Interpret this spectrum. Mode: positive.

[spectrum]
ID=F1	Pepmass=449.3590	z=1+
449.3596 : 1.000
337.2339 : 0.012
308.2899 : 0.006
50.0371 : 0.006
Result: Ion formula probably C26H50NaO4+. This scan alone may not settle the call. Elutes at 6.4 min. Energy setting: 40.

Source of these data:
Organism or sample type: Homo sapiens
Instrument: Thermo Q Exactive HF-X Orbitrap
Study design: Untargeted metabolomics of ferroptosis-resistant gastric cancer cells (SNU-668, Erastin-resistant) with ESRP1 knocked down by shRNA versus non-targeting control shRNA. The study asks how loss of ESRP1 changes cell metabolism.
Method: positive ion mode
Strain: SNU-668 Erastin-resistant
Genotype: non-targeting control shRNA
Material: gastric cancer cells
Sample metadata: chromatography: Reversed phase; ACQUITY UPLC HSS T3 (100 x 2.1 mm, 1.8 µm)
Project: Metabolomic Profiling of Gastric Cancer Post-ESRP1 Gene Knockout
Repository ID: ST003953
